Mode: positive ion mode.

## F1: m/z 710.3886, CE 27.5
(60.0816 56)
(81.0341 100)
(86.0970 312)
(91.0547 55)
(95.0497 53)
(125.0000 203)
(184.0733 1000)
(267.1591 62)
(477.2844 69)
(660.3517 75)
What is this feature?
Fragments with one fitting formula: 95.0497 C6H7O+, 91.0547 C7H7+. Formula: undetermined. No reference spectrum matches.

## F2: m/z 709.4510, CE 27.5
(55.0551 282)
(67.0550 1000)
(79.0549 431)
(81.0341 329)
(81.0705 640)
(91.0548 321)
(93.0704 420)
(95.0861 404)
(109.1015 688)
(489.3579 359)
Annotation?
Ion formula probably C39H65O11+.
Peak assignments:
  55.0551 C4H7+
  67.0550 C5H7+
  79.0549 C6H7+
  81.0341 C5H5O+
  81.0705 C6H9+
  91.0548 C7H7+
  93.0704 C7H9+
  95.0861 C7H11+
  109.1015 C8H13+
  489.3579 C30H49O5+

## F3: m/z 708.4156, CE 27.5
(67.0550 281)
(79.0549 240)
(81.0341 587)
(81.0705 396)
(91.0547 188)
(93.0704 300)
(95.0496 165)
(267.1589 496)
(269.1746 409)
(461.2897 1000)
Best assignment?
Ion formula probably C34H62NO14+.
Peak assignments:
  67.0550 C5H7+
  79.0549 C6H7+
  81.0341 C5H5O+
  81.0705 C6H9+
  91.0547 C7H7+
  93.0704 C7H9+
  95.0496 C6H7O+
  267.1589 C15H23O4+
  269.1746 C15H25O4+

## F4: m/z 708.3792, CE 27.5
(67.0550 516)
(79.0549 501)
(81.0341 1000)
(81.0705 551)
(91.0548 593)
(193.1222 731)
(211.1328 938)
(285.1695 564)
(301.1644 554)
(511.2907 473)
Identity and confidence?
C33H58NO15+; most likely C33H54O15 as [M+NH4]+. No structure assigned.
Peak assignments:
  67.0550 C5H7+
  79.0549 C6H7+
  81.0341 C5H5O+
  81.0705 C6H9+
  91.0548 C7H7+
  193.1222 C12H17O2+
  211.1328 C12H19O3+
  285.1695 C15H25O5+
  301.1644 C15H25O6+
  511.2907 C27H43O9+

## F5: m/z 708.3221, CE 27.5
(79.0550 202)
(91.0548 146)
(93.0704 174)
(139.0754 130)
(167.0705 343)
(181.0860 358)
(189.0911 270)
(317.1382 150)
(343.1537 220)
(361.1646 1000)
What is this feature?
Ion formula probably C35H50NO14+.
Peak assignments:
  79.0550 C6H7+
  91.0548 C7H7+
  93.0704 C7H9+
  139.0754 C8H11O2+
  167.0705 C9H11O3+
  181.0860 C10H13O3+
  189.0911 C12H13O2+
  317.1382 C18H21O5+
  343.1537 C20H23O5+
  361.1646 C20H25O6+

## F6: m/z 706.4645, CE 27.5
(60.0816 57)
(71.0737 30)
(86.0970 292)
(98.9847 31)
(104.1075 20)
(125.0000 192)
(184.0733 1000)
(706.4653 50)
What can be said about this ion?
Composition C36H69NO10P+; not identified further. Class: Glycerophospholipids.
Peak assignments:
  60.0816 C3H10N+
  86.0970 C5H12N+
  125.0000 C2H6O4P+
  184.0733 C5H15NO4P+
  706.4653 C36H69NO10P+ (precursor)

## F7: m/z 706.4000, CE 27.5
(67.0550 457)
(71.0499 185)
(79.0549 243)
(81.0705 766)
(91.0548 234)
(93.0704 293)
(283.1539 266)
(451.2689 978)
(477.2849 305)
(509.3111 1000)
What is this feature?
Tentatively the lipid MGDG 25:4;O4 (C34H56O14, [M+NH4]+).
Peak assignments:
  67.0550 C5H7+
  71.0499 C4H7O+
  79.0549 C6H7+
  81.0705 C6H9+
  91.0548 C7H7+
  93.0704 C7H9+
  283.1539 C15H23O5+
  451.2689 C25H39O7+
  509.3111 C28H45O8+

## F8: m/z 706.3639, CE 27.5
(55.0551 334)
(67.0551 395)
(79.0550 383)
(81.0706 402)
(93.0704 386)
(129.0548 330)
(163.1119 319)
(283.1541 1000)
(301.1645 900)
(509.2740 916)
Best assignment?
Tentatively the lipid MGDG 24:5;O5 (C33H52O15, [M+NH4]+).
Peak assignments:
  55.0551 C4H7+
  67.0551 C5H7+
  79.0550 C6H7+
  81.0706 C6H9+
  93.0704 C7H9+
  129.0548 C6H9O3+
  163.1119 C11H15O+
  283.1541 C15H23O5+
  301.1645 C15H25O6+
  509.2740 C27H41O9+

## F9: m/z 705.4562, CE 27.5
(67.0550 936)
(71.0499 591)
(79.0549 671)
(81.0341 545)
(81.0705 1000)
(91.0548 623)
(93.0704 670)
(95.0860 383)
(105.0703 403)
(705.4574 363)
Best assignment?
Fragments with one fitting formula: 105.0703 C8H9+, 95.0860 C7H11+, 93.0704 C7H9+, 91.0548 C7H7+. Possible markers: 91.0548 (benzyl or tropylium). Formula: undetermined. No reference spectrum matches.

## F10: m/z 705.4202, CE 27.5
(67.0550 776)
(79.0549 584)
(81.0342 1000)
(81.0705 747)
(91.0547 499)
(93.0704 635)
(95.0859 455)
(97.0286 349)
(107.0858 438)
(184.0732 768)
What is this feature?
Fragments with one fitting formula: 107.0858 C8H11+, 97.0286 C5H5O2+, 95.0859 C7H11+, 93.0704 C7H9+, 91.0547 C7H7+. Possible markers: 91.0547 (benzyl or tropylium). Formula: undetermined. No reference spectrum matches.

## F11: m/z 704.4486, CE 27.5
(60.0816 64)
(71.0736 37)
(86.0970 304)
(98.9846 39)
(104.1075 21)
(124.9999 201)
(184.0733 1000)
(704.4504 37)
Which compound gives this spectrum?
Tentatively the lipid PC 28:3;O2 (C36H66NO10P, [M+H]+).
Peak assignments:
  60.0816 C3H10N+
  86.0970 C5H12N+
  124.9999 C2H6O4P+
  184.0733 C5H15NO4P+
  704.4504 C36H67NO10P+ (precursor)

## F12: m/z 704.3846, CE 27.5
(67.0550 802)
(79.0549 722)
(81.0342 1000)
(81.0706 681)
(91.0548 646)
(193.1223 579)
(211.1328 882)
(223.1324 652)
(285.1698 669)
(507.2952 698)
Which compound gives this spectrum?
C34H58NO14+; most likely C34H54O14 as [M+NH4]+. No structure assigned.
Peak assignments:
  67.0550 C5H7+
  79.0549 C6H7+
  81.0342 C5H5O+
  81.0706 C6H9+
  91.0548 C7H7+
  193.1223 C12H17O2+
  211.1328 C12H19O3+
  223.1324 C13H19O3+
  285.1698 C15H25O5+
  507.2952 C28H43O8+

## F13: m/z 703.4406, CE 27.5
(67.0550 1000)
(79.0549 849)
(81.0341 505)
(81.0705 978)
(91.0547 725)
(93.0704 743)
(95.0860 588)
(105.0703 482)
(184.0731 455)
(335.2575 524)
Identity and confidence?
Fragments with one fitting formula: 105.0703 C8H9+, 95.0860 C7H11+, 93.0704 C7H9+, 91.0547 C7H7+. Possible markers: 91.0547 (benzyl or tropylium). Formula: undetermined. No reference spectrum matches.

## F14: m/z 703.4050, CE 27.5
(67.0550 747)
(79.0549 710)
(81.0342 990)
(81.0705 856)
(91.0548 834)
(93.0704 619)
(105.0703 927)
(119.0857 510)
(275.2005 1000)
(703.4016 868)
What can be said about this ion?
Fragments with one fitting formula: 119.0857 C9H11+, 105.0703 C8H9+, 93.0704 C7H9+, 91.0548 C7H7+. Possible markers: 91.0548 (benzyl or tropylium). Formula: undetermined. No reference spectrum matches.

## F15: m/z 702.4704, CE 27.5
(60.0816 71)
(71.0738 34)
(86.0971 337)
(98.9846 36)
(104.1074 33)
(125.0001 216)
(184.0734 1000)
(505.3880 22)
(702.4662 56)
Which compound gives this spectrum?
Ion formula probably C37H69NO9P+.
Peak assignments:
  60.0816 C3H10N+
  86.0971 C5H12N+
  125.0001 C2H6O4P+
  184.0734 C5H15NO4P+
  702.4662 C37H69NO9P+ (precursor)

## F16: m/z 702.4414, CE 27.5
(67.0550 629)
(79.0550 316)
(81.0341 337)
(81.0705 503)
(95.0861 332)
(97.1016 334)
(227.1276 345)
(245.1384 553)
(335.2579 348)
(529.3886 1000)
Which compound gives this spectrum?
Fragments with one fitting formula: 97.1016 C7H13+, 95.0861 C7H11+. Formula: undetermined. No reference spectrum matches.

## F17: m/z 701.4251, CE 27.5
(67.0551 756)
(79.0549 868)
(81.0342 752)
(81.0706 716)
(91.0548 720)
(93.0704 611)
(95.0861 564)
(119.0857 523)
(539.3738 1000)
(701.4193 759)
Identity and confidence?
Mass differences fit C6H10O5 to 539.3738. Fragments with one fitting formula: 119.0857 C9H11+, 95.0861 C7H11+, 93.0704 C7H9+, 91.0548 C7H7+. Possible markers: 91.0548 (benzyl or tropylium). Formula: undetermined. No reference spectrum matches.

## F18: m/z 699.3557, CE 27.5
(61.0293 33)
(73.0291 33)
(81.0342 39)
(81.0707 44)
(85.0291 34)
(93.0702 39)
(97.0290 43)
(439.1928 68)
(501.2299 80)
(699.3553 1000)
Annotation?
Fragments with one fitting formula: 97.0290 C5H5O2+, 93.0702 C7H9+. Formula: undetermined. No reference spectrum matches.

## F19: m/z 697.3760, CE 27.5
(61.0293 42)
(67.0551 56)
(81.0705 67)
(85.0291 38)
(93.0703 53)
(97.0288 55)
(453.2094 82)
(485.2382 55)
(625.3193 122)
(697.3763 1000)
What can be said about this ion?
Ion formula probably C34H58NaO13+.
Peak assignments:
  61.0293 C2H5O2+
  67.0551 C5H7+
  81.0705 C6H9+
  85.0291 C4H5O2+
  93.0703 C7H9+
  97.0288 C5H5O2+
  453.2094 C21H34NaO9+
  485.2382 C24H37O10+
  625.3193 C30H50NaO12+ (C4H8O lost)
  697.3763 C34H58NaO13+ (precursor)

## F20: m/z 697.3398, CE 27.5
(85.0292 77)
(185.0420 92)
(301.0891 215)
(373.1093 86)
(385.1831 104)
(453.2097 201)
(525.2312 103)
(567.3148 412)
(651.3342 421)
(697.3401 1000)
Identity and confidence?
Ion formula probably C33H54NaO14+.
Peak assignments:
  85.0292 C4H5O2+
  185.0420 C6H10NaO5+
  301.0891 C11H18NaO8+
  385.1831 C17H30NaO8+
  453.2097 C21H34NaO9+
  525.2312 C24H38NaO11+
  567.3148 C28H48NaO10+
  651.3342 C32H52NaO12+ (CH2O2 lost)
  697.3401 C33H54NaO14+ (precursor)

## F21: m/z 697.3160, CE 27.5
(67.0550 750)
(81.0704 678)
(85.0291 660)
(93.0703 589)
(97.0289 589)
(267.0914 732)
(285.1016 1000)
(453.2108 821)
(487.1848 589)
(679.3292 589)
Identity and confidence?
Fragments with one fitting formula: 97.0289 C5H5O2+, 93.0703 C7H9+, 81.0704 C6H9+. Formula: undetermined. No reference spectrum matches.

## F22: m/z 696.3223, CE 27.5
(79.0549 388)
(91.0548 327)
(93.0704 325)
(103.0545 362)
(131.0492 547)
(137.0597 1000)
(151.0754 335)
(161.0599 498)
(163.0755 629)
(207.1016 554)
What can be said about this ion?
Ion formula probably C34H50NO14+.
Peak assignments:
  79.0549 C6H7+
  91.0548 C7H7+
  93.0704 C7H9+
  103.0545 C8H7+
  131.0492 C9H7O+
  137.0597 C8H9O2+
  151.0754 C9H11O2+
  161.0599 C10H9O2+
  163.0755 C10H11O2+
  207.1016 C12H15O3+

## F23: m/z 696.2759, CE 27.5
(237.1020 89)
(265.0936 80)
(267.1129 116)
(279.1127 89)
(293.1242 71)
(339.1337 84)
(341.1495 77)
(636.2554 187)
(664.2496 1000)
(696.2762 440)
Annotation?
Mass differences fit CH4O to 664.2496, C2H4O2 to 636.2554. Formula: undetermined. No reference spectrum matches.

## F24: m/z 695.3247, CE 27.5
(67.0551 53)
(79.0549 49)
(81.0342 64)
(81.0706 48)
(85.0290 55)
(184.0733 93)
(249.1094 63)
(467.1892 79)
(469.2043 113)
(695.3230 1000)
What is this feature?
Fragments with one fitting formula: 85.0290 C4H5O2+. Formula: undetermined. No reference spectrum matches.

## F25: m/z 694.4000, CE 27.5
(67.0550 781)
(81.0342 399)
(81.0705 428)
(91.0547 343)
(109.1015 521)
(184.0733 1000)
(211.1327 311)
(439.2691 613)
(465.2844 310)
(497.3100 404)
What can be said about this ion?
Fragments with one fitting formula: 109.1015 C8H13+, 91.0547 C7H7+. Possible markers: 91.0547 (benzyl or tropylium). Formula: undetermined. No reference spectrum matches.

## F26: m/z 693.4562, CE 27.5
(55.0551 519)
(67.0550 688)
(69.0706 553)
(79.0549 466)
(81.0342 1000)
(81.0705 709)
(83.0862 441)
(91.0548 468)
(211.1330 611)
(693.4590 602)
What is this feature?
Fragments with one fitting formula: 91.0548 C7H7+. Possible markers: 91.0548 (benzyl or tropylium). Formula: undetermined. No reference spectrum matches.

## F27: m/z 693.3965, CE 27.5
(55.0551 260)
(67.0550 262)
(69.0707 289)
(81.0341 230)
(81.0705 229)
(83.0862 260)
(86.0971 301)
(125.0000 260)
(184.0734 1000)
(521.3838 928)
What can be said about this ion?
Formula: undetermined. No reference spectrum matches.

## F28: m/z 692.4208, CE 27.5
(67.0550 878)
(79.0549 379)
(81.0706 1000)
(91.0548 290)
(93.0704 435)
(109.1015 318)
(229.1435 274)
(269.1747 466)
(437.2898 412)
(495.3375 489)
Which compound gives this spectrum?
Ion formula probably C34H62NO13+.
Peak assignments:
  67.0550 C5H7+
  79.0549 C6H7+
  81.0706 C6H9+
  91.0548 C7H7+
  93.0704 C7H9+
  109.1015 C8H13+
  229.1435 C12H21O4+
  269.1747 C15H25O4+
  437.2898 C25H41O6+

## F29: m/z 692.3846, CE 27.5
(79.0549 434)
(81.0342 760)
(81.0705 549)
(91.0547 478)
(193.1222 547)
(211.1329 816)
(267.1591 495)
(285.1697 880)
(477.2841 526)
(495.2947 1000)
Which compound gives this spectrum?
Tentatively the lipid MGDG 24:4;O4 (C33H54O14, [M+NH4]+).
Peak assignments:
  79.0549 C6H7+
  81.0342 C5H5O+
  81.0705 C6H9+
  91.0547 C7H7+
  193.1222 C12H17O2+
  211.1329 C12H19O3+
  267.1591 C15H23O4+
  285.1697 C15H25O5+
  495.2947 C27H43O8+

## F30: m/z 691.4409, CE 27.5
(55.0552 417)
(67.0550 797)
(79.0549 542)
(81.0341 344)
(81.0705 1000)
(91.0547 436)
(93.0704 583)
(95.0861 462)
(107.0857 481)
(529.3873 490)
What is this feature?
Ion formula probably C39H63O10+.
Peak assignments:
  55.0552 C4H7+
  67.0550 C5H7+
  79.0549 C6H7+
  81.0341 C5H5O+
  81.0705 C6H9+
  91.0547 C7H7+
  93.0704 C7H9+
  95.0861 C7H11+
  107.0857 C8H11+

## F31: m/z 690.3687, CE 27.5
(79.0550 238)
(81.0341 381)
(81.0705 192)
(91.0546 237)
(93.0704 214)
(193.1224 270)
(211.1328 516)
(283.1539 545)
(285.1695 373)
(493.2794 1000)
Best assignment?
Tentatively the lipid MGDG 24:5;O4 (C33H52O14, [M+NH4]+).
Peak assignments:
  79.0550 C6H7+
  81.0341 C5H5O+
  81.0705 C6H9+
  91.0546 C7H7+
  93.0704 C7H9+
  193.1224 C12H17O2+
  211.1328 C12H19O3+
  283.1539 C15H23O5+
  285.1695 C15H25O5+
  493.2794 C27H41O8+

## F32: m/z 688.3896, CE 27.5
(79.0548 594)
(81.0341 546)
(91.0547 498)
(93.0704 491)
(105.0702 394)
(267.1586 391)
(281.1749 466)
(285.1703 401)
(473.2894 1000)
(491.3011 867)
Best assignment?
C34H58NO13+; most likely C34H54O13 as [M+NH4]+. No structure assigned.
Peak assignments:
  79.0548 C6H7+
  81.0341 C5H5O+
  91.0547 C7H7+
  93.0704 C7H9+
  105.0702 C8H9+
  267.1586 C15H23O4+
  281.1749 C16H25O4+
  285.1703 C15H25O5+
  491.3011 C28H43O7+

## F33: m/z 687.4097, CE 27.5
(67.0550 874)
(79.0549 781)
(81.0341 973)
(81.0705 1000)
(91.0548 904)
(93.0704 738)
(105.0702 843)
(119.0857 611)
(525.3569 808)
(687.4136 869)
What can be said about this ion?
Mass differences fit C6H10O5 to 525.3569. Fragments with one fitting formula: 119.0857 C9H11+, 105.0702 C8H9+, 93.0704 C7H9+, 91.0548 C7H7+. Possible markers: 91.0548 (benzyl or tropylium). Formula: undetermined. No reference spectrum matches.

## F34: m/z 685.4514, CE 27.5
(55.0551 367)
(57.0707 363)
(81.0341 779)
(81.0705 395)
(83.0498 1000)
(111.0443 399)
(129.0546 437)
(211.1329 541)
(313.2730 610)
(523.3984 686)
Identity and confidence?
Ion formula probably C37H65O11+.
Peak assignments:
  55.0551 C4H7+
  57.0707 C4H9+
  81.0341 C5H5O+
  81.0705 C6H9+
  83.0498 C5H7O+
  111.0443 C6H7O2+
  129.0546 C6H9O3+
  211.1329 C12H19O3+
  313.2730 C19H37O3+
  523.3984 C31H55O6+

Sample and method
Study organism: Triadica sebifera
Instrument: Q Exactive
Title: Reference metabolome of Triadica sebifera, several tissues, redundant spectra removed
